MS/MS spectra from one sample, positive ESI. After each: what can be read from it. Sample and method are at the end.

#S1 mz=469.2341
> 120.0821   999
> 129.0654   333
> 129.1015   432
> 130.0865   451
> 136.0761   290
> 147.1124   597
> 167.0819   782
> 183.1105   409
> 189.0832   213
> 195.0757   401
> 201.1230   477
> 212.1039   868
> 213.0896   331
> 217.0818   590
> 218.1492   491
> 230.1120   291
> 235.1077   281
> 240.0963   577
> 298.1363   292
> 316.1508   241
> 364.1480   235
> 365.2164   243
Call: Fragments with one fitting formula: 167.0819 C8H11N2O2+, 147.1124 C6H15N2O2+, 130.0865 C6H12NO2+. Retention 161 s.

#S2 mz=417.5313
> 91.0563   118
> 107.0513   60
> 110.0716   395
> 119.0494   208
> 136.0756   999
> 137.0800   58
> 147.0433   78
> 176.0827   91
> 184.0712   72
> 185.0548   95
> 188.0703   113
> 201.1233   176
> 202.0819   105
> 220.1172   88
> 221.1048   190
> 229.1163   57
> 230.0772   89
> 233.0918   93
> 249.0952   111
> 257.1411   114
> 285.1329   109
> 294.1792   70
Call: Fragments with one fitting formula: 136.0756 C8H10NO+. Commonly read as 136.0756 (tyrosine immonium), though other structures fit. Retention 163 s.

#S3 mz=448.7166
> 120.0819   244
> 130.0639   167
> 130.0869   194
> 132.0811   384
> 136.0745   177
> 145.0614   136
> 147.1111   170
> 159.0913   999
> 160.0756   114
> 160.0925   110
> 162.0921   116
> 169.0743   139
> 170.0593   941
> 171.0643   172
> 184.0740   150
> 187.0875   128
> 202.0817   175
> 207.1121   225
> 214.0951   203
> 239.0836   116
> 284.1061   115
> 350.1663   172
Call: Fragments with one fitting formula: 159.0913 C10H11N2+, 132.0811 C9H10N+, 130.0869 C6H12NO2+. Commonly read as 159.0913 (tryptophan immonium), though other structures fit. Retention 164 s.

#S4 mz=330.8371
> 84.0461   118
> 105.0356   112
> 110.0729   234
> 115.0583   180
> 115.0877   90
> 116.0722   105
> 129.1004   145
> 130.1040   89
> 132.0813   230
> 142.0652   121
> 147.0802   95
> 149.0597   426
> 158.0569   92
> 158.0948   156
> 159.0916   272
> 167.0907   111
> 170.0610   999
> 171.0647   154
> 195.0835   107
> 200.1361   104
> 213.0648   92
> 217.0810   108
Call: No annotation. Retention 165 s.

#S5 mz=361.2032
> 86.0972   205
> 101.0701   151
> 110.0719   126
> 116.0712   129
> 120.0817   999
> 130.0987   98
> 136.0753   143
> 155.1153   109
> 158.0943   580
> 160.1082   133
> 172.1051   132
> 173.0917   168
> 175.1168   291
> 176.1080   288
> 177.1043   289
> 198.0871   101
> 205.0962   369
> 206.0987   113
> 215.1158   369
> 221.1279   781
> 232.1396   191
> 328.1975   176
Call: Fragments with one fitting formula: 160.1082 C6H14N3O2+, 116.0712 C5H10NO2+. Retention 166 s.

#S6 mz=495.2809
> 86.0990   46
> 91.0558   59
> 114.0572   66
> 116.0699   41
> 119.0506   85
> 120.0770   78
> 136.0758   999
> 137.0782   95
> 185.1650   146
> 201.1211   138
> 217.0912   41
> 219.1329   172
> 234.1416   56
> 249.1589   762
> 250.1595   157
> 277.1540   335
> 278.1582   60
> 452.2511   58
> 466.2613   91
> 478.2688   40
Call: C24H39N4O7+; most likely C24H38N4O7 as [M+H]+. No structure assigned. Estimated probability 0.73. Retention 166 s.

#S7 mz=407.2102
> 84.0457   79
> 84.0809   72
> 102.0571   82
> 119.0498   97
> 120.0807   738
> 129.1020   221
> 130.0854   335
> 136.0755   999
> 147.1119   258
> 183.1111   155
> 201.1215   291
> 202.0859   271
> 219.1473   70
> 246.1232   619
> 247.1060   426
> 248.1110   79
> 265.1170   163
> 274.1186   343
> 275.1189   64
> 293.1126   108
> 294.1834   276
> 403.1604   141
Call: Fragments with one fitting formula: 136.0755 C8H10NO+, 129.1020 C6H13N2O+, 120.0807 C8H10N+. Commonly read as 136.0755 (tyrosine immonium), 120.0807 (phenylalanine immonium), though other structures fit. Retention 172 s.

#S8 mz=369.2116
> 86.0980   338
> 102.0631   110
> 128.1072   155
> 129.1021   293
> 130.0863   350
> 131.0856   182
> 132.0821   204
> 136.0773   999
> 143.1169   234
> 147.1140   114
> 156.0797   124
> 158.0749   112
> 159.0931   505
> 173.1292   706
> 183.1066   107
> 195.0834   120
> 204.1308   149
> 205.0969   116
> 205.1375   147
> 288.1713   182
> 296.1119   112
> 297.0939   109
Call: Fragments with one fitting formula: 131.0856 C10H11+, 130.0863 C6H12NO2+, 129.1021 C6H13N2O+. Retention 173 s.

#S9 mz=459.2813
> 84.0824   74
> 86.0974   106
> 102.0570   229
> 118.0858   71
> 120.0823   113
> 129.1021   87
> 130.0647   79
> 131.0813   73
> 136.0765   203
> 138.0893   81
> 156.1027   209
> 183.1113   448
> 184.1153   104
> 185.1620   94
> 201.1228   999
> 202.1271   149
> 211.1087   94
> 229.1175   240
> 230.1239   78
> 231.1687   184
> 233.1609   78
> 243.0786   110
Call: C21H39N4O7+; most likely C21H38N4O7 as [M+H]+. No structure assigned. This scan alone may not settle the call. Estimated probability 0.70. Retention 177 s.

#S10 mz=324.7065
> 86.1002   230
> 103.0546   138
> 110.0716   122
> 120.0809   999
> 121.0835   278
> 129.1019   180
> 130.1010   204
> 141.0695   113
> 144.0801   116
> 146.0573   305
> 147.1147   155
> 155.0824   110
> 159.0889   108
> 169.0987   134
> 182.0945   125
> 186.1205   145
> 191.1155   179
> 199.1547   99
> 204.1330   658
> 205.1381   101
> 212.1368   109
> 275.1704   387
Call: Fragments with one fitting formula: 120.0809 C8H10N+, 110.0716 C5H8N3+, 103.0546 C8H7+. Commonly read as 120.0809 (phenylalanine immonium), though other structures fit. Retention 179 s.

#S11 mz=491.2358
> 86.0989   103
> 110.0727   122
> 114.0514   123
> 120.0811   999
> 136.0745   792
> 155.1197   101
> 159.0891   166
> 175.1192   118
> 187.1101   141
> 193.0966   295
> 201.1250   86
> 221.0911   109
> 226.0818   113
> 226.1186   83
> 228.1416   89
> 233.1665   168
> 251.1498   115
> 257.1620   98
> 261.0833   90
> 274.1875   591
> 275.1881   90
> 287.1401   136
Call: Fragments with one fitting formula: 120.0811 C8H10N+. Commonly read as 120.0811 (phenylalanine immonium), though other structures fit. Retention 180 s.

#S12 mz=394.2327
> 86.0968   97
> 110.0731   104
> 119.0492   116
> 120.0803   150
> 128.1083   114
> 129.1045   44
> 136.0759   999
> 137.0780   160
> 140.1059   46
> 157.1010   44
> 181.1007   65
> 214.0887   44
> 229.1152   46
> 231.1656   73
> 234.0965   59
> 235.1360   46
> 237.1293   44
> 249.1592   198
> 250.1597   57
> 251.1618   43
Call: [M+H]+ of C20H31N3O5; a weak lead is Tyr-Val-Leu, CC(C)CC(NC(=O)C(NC(=O)C(N)Cc1ccc(O)cc1)C(C)C)C(=O)O or something close to it. Estimated probability 0.50. Retention 180 s.
Candidates for C20H31N3O5 [M+H]+, with the chance of each: Tyr-Leu-Val, CC(C)CC(NC(=O)C(N)Cc1ccc(O)cc1)C(=O)NC(C(=O)O)C(C)C: 20% | Tyr-Ile-Val, CCC(C)C(NC(=O)C(N)Cc1ccc(O)cc1)C(=O)NC(C(=O)O)C(C)C: 12% | Tyr-Val-Leu, CC(C)CC(NC(=O)C(NC(=O)C(N)Cc1ccc(O)cc1)C(C)C)C(=O)O: 8% | Tyr-Val-Ile, CCC(C)C(NC(=O)C(NC(=O)C(N)Cc1ccc(O)cc1)C(C)C)C(=O)O: 7% | Leu-Tyr-Val, CC(C)CC(N)C(=O)NC(Cc1ccc(O)cc1)C(=O)NC(C(=O)O)C(C)C: 4% | not listed: 49%

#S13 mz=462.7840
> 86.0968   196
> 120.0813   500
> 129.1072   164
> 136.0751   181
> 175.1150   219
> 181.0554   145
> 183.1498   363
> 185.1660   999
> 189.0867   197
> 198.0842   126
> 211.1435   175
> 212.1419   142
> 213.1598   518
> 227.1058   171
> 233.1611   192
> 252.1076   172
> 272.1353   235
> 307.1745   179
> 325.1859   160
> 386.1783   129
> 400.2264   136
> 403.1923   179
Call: Fragments with one fitting formula: 120.0813 C8H10N+, 86.0968 C5H12N+. Commonly read as 120.0813 (phenylalanine immonium), 86.0968 (leucine or isoleucine immonium), though other structures fit. Retention 182 s.

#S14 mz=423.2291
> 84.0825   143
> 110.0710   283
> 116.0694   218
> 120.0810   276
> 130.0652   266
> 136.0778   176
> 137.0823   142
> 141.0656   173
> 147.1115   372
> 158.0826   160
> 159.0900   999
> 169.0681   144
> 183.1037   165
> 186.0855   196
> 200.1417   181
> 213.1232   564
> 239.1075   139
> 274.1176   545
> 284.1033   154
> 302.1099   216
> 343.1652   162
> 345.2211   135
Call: Fragments with one fitting formula: 130.0652 C9H8N+, 120.0810 C8H10N+, 110.0710 C5H8N3+. Commonly read as 130.0652 (indole methylene), 120.0810 (phenylalanine immonium), 110.0710 (histidine immonium), though other structures fit. Retention 186 s.

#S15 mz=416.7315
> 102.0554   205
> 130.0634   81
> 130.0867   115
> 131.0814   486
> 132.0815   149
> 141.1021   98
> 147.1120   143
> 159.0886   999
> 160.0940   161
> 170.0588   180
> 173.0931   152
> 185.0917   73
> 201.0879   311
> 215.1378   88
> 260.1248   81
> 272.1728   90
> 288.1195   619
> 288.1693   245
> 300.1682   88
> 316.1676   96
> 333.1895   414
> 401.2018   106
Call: Fragments with one fitting formula: 131.0814 C5H11N2O2+, 130.0867 C6H12NO2+, 102.0554 C4H8NO2+. Retention 187 s.

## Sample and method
Organism or sample type: Mus musculus
Mass spectrometer: impact
Health: healthy
Material: caecum tissue
Extract: methanol-water (1:1)
Method: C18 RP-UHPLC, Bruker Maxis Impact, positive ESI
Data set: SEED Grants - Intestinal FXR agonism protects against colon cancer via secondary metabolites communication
